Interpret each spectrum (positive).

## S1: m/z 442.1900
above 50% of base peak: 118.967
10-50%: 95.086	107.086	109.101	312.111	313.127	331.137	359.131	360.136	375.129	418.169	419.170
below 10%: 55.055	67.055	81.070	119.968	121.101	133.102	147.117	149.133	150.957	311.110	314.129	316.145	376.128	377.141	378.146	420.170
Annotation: Small ions: 149.133 C11H17+, 147.117 C11H15+, 133.102 C10H13+, 121.101 C9H13+, 109.101 C8H13+, 107.086 C8H11+, 95.086 C7H11+, 81.070 C6H9+, 67.055 C5H7+, 55.055 C4H7+. Formula: undetermined. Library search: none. Retention time: 420 s.

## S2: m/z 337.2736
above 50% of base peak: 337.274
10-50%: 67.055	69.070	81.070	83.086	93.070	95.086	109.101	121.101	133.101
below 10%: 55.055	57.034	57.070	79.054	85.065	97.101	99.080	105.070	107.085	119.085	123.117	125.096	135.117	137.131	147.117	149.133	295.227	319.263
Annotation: Tentatively the lipid MG 18:2 (C21H38O4, [M+H-H2O]+). Estimated probability 0.61. Retention time: 420 s.
Annotated peaks: 55.055 C4H7+; 57.034 C3H5O+; 57.070 C4H9+; 67.055 C5H7+; 69.070 C5H9+; 79.054 C6H7+; 81.070 C6H9+; 83.086 C6H11+; 85.065 C5H9O+; 93.070 C7H9+; 95.086 C7H11+; 97.101 C7H13+; 99.080 C6H11O+; 105.070 C8H9+; 107.085 C8H11+; 109.101 C8H13+; 119.085 C9H11+; 121.101 C9H13+; 123.117 C9H15+; 125.096 C8H13O+; 133.101 C10H13+; 135.117 C10H15+; 137.131 C10H17+; 147.117 C11H15+ loss of C10H22O3; 149.133 C11H17+ loss of C10H20O3; 295.227 C18H31O3+ loss of C3H6; 319.263 C21H35O2+ loss of H2O; 337.274 C21H37O3+ precursor

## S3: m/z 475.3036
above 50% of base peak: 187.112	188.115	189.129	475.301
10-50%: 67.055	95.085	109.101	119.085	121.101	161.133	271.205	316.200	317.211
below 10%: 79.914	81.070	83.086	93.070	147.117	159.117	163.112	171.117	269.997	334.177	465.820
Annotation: Small ions: 171.117 C13H15+, 163.112 C11H15O+, 161.133 C12H17+, 159.117 C12H15+, 147.117 C11H15+, 121.101 C9H13+, 119.085 C9H11+, 109.101 C8H13+, 95.085 C7H11+, 93.070 C7H9+, 83.086 C6H11+, 81.070 C6H9+, 67.055 C5H7+. Formula: undetermined. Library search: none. Retention time: 421 s.

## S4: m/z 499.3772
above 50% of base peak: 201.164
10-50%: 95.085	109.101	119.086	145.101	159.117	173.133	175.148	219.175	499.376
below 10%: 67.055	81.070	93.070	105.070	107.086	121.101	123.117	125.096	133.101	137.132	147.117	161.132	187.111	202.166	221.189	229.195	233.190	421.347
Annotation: Ion formula probably C32H51O4+. The call may need more than this one scan. Estimated probability 0.73. Retention time: 421 s.
Annotated peaks: 95.085 C7H11+; 107.086 C8H11+; 109.101 C8H13+; 119.086 C9H11+; 121.101 C9H13+; 123.117 C9H15+; 145.101 C11H13+; 159.117 C12H15+; 161.132 C12H17+; 173.133 C13H17+; 175.148 C13H19+; 201.164 C15H21+; 233.190 C16H25O+; 421.347 C30H45O+ loss of C2H6O3; 499.376 C32H51O4+ precursor

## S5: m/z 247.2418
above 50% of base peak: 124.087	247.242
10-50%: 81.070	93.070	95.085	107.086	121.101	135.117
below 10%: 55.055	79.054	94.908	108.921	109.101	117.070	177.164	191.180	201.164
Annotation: The ion is C18H31+. Estimated probability 1.00. Retention time: 422 s.
Chance of each structure: 0.16 octadeca-7,9,12-trien-6-ol, CCCCCC=CCC=CC=CC(O)CCCCC as [M+H-H2O]+; 0.08 octadeca-9,12,15-trien-8-ol, CCC=CCC=CCC=CC(O)CCCCCCC as [M+H-H2O]+; 0.06 octadeca-3,6,9,12-tetraene, CCC=CCC=CCC=CCC=CCCCCC as [M+H]+; 0.70 something else
Annotated peaks: 55.055 C4H7+ loss of C14H24; 79.054 C6H7+ loss of C12H24; 81.070 C6H9+ loss of C12H22; 93.070 C7H9+ loss of C11H22; 95.085 C7H11+ loss of C11H20; 107.086 C8H11+ loss of C10H20; 109.101 C8H13+ loss of C10H18; 121.101 C9H13+ loss of C9H18; 135.117 C10H15+ loss of C8H16; 177.164 C13H21+ loss of C5H10; 191.180 C14H23+ loss of C4H8; 247.242 C18H31+ precursor

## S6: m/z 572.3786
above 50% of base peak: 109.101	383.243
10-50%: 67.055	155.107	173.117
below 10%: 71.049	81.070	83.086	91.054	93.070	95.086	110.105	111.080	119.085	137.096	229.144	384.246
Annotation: Ion formula probably C30H54NO9+. Retention time: 423 s.
Annotated peaks: 67.055 C5H7+; 81.070 C6H9+; 95.086 C7H11+; 109.101 C8H13+; 119.085 C9H11+; 137.096 C9H13O+; 155.107 C9H15O2+; 173.117 C9H17O3+; 383.243 C21H35O6+ loss of C9H19NO3

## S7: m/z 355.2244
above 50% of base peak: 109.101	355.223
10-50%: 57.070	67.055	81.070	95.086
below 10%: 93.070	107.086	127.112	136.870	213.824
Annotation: Small ions: 127.112 C8H15O+, 109.101 C8H13+, 107.086 C8H11+, 95.086 C7H11+, 93.070 C7H9+, 81.070 C6H9+, 67.055 C5H7+, 57.070 C4H9+. Ranked ion formulas (unconfirmed): C16H36O6P+ (score 0.26, explains 88%); C21H32NaO3+ (score 0.22, explains 88%). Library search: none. Retention time: 424 s.

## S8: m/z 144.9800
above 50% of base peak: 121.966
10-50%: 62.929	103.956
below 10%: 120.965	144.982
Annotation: Likely inorganic or metal-containing ion. Estimated probability 0.80. Retention time: 424 s.

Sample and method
Mass spectrometer: Q Exactive
Preparation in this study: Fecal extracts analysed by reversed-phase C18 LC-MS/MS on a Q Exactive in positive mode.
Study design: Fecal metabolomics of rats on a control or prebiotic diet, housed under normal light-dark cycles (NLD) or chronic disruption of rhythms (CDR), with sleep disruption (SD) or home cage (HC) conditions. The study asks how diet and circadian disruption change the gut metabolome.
Run type: medium control
Project: ONR Primary - Rat - fecal
Keywords: ONR, Stool, metabolomics, sleep, GNPS
